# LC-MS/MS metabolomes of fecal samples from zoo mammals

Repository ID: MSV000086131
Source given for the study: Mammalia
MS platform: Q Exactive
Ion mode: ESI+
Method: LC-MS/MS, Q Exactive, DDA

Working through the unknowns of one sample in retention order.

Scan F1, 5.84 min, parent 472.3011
159.1165 / 1% "C12H15+";
161.1333 / 1% "C12H17+";
397.2702 / 12% "C24H38NaO3+";
454.2917 / 12% "C26H41NNaO4+";
472.3030 / 100% "C26H43NNaO5+ precursor"
Annotation: [M+Na]+ of C26H43NO5; probably glycodeoxycholic acid, CC(CCC(=O)NCC(=O)O)C1CCC2C3CCC4CC(O)CCC4(C)C3CC(O)C12C or a near isomer. Class: Steroids and steroid derivatives.
Possible structures for C26H43NO5 [M+Na]+ (probability): glycodeoxycholic acid, CC(CCC(=O)NCC(=O)O)C1CCC2C3CCC4CC(O)CCC4(C)C3CC(O)C12C, p=0.48; Glycoursodeoxycholic acid, CC(CCC(=O)NCC(=O)O)C1CCC2C3C(O)CC4CC(O)CCC4(C)C3CCC12C, p=0.08; Glycohyodeoxycholic acid, CC(CCC(=O)NCC(=O)O)C1CCC2C3CC(O)C4CC(O)CCC4(C)C3CCC12C, p=0.05; other, p=0.39

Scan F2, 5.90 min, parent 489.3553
97.0649 / 28% "C6H9O+";
162.0764 / 30%;
251.1787 / 42% "C19H23+";
269.1898 / 100% "C19H25O+";
270.1927 / 23%;
411.2894 / 39% "C27H39O3+";
412.2917 / 28%;
429.3004 / 31% "C27H41O4+";
447.3087 / 27% "C27H43O5+";
448.3118 / 30%
Annotation: Likely formula C30H48O5 ([M+H]+, ion C30H49O5+).

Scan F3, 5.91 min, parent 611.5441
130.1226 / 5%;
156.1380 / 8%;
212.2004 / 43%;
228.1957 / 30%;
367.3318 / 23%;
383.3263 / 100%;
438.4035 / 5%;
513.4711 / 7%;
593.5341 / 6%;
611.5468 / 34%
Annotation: Fragments with one fitting formula: 156.1380 C9H18NO+, 130.1226 C7H16NO+. Tentative formulas, best first: C35H71N4O4+ (90% of fragment height). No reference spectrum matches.

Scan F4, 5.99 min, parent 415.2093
81.0700 / 4% "C6H9+";
85.0648 / 11% "C5H9O+";
95.0854 / 4%;
107.0859 / 4%;
119.0855 / 100% "C9H11+";
125.0959 / 8% "C8H13O+";
161.1326 / 17% "C12H17+";
163.1113 / 3%;
255.2104 / 15% "C19H27+";
273.2207 / 36%
Annotation: Likely formula C24H30O6 ([M+H]+, ion C24H31O6+).

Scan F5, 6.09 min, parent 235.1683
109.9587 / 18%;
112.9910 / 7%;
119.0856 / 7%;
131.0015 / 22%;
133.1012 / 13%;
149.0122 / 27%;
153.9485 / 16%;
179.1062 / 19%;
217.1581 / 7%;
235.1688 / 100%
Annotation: Likely formula C15H22O2 ([M+H]+, ion C15H23O2+).

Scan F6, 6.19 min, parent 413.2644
69.0701 / 6% "C5H9+";
95.0856 / 5% "C7H11+";
107.0852 / 5% "C8H11+";
109.1011 / 21% "C8H13+";
151.1113 / 22% "C10H15O+";
229.1584 / 15% "C16H21O+";
269.1905 / 12% "C19H25O+";
377.2844 / 6%;
395.2935 / 15%;
413.2660 / 100% "C24H38NaO4+ precursor"
Annotation: Best ion formula, uncertain: C24H38NaO4+.

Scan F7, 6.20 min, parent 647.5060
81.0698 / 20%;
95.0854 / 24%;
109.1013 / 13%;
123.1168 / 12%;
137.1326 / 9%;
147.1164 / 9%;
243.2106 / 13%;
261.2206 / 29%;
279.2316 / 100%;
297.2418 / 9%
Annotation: Tentative formulas, best first: C36H71O9+ (95% of fragment height). Top candidate: [M+H]+ of C36H70O9. Under C36H71O9+: fragments: 297.2418 C18H33O3+, 279.2316 C18H31O2+, 261.2206 C18H29O+, 243.2106 C18H27+, 147.1164 C11H15+, 137.1326 C10H17+, 123.1168 C9H15+, 109.1013 C8H13+, 95.0854 C7H11+, 81.0698 C6H9+. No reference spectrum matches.

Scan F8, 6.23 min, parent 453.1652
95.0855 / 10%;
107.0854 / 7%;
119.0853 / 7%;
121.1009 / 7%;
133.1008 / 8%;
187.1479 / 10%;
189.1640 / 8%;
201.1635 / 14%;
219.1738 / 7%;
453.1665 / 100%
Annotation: Tentative formulas, best first: C22H30O8P+ (95% of fragment height); C27H26NaO5+ (95% of fragment height). Top candidate: [M+H]+ of C22H29O8P. Under C22H30O8P+: assigned ions: 219.1738 C15H23O+, 201.1635 C15H21+, 189.1640 C14H21+, 187.1479 C14H19+, 133.1008 C10H13+, 121.1009 C9H13+, 119.0853 C9H11+, 107.0854 C8H11+, 95.0855 C7H11+. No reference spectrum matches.

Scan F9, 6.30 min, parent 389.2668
107.0856 / 5% "C8H11+";
145.1012 / 20% "C11H13+";
147.1166 / 52% "C11H15+";
165.1275 / 5% "C11H17O+";
307.2417 / 16% "C23H31+";
325.2517 / 100% "C23H33O+";
335.2365 / 14% "C24H31O+";
353.2469 / 31% "C24H33O2+";
371.2576 / 19% "C24H35O3+";
389.2674 / 6% "C24H37O4+ precursor"
Annotation: [M+H]+ of C24H36O4; best candidate, uncertain: 3,12-Diketocholanic acid, CC(CCC(=O)O)C1CCC2C3CCC4CC(=O)CCC4(C)C3CC(=O)C12C. Class: Steroids and steroid derivatives.
Possible structures for C24H36O4 [M+H]+ (probability): 3,12-Diketocholanic acid, CC(CCC(=O)O)C1CCC2C3CCC4CC(=O)CCC4(C)C3CC(=O)C12C, p=0.64; 3,7-Diketocholanic acid, CC(CCC(=O)O)C1CCC2C3C(=O)CC4CC(=O)CCC4(C)C3CCC12C, p=0.04; other, p=0.32

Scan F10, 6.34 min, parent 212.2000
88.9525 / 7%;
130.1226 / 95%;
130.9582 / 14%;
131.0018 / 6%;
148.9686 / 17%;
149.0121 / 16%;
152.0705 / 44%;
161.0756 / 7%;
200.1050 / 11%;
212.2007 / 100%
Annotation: Likely formula C13H25NO ([M+H]+, ion C13H26NO+).

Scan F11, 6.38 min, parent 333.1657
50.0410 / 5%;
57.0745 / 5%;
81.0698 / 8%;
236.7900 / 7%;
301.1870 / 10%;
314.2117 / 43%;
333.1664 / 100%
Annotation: Best ion formula, uncertain: C17H26NaO5+. This ion alone may not settle the call.

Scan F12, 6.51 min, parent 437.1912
95.0854 / 12% "C7H11+";
135.1169 / 3% "C10H15+";
147.1170 / 3% "C11H15+";
175.1477 / 4% "C13H19+";
187.1479 / 4% "C14H19+";
201.1628 / 4% "C15H21+";
203.1786 / 4% "C15H23+";
215.1783 / 3% "C16H23+";
303.1199 / 13% "C15H20NaO5+";
437.1917 / 100% "C24H30NaO6+ precursor"
Annotation: Best ion formula, uncertain: C24H30NaO6+.

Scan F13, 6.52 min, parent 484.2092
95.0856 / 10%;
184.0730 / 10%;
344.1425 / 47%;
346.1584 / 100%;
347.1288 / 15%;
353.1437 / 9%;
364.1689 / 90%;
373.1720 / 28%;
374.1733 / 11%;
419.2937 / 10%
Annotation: Fragments with one fitting formula: 95.0856 C7H11+. No formula scored well. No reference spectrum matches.

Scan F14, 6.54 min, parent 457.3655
95.0855 / 15% "C7H11+";
107.0854 / 10% "C8H11+";
109.1011 / 16% "C8H13+";
121.1009 / 9% "C9H13+";
135.1167 / 13% "C10H15+";
189.1634 / 12% "C14H21+";
191.1435 / 19% "C13H19O+";
191.1792 / 100% "C14H23+";
201.1639 / 15% "C15H21+";
203.1797 / 26% "C15H23+"
Annotation: Tentatively Oleanolic acid, CC1(C)CCC2(C(=O)O)CCC3(C)C(=CCC4C5(C)CCC(O)C(C)(C)C5CCC43C)C2C1 or a related isomer (C30H48O3, [M+H]+). Class: Prenol lipids.
Possible structures for C30H48O3 [M+H]+ (probability): Oleanolic acid, CC1(C)CCC2(C(=O)O)CCC3(C)C(=CCC4C5(C)CCC(O)C(C)(C)C5CCC43C)C2C1, p=0.20; Ursolic acid, CC1CCC2(C(=O)O)CCC3(C)C(=CCC4C5(C)CCC(O)C(C)(C)C5CCC43C)C2C1C, p=0.12; Katonic acid, CC1(C(=O)O)CCC2(C)CCC3(C)C(=CCC4C5(C)CCC(O)C(C)(C)C5CCC43C)C2C1, p=0.07; Ursolic acid (Malol), CC1CC(C(=O)O)C2CCC3(C)C(=CCC4C5(C)CCC(O)C(C)(C)C5CCC43C)C2C1C, p=0.05; Oleanolic Acid (Caryophyllin), CC1(C)CC(C(=O)O)C2CCC3(C)C(=CCC4C5(C)CCC(O)C(C)(C)C5CCC43C)C2C1, p=0.05; other, p=0.51

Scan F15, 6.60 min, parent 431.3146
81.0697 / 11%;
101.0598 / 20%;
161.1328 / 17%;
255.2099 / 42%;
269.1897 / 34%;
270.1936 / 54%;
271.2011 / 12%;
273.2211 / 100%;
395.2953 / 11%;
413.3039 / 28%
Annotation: Precursor loses 2 H2O to 395.2953. Fragments with one fitting formula: 161.1328 C12H17+, 101.0598 C5H9O2+, 81.0697 C6H9+. No formula scored well. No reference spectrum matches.
